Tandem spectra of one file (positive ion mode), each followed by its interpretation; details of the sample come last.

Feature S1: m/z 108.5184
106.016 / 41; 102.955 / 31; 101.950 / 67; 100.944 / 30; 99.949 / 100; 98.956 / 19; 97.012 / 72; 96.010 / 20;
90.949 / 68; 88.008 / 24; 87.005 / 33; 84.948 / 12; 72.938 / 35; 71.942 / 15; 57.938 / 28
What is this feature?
Reads as inorganic or metal-containing ion. This scan alone may not settle the call. (p = 0.78). Retention 12.2 min.

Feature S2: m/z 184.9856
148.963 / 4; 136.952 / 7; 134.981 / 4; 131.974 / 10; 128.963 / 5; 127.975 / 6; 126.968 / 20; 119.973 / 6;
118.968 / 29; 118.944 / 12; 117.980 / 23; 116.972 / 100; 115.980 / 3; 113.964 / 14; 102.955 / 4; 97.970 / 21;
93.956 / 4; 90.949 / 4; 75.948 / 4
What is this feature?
Reads as inorganic or metal-containing ion. (p = 0.80). Retention 12.2 min.

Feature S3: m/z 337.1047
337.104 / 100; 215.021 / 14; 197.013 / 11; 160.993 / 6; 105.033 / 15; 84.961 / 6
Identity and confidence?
Best ion formula, uncertain: C18H18NaO5+. This scan alone may not settle the call. Retention 12.3 min.

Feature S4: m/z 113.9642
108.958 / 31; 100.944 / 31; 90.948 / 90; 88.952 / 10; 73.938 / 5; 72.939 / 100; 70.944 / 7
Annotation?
Reads as inorganic or metal-containing ion. (p = 0.80). Retention 12.4 min.

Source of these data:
Species: Homo sapiens
MS platform: maXis
Preparation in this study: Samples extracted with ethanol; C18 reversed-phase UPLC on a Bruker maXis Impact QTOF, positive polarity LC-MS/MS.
Material: feces
Method: C18 RP-UPLC maXis Impact positive mode
Clinical group: healthy late preterm infant
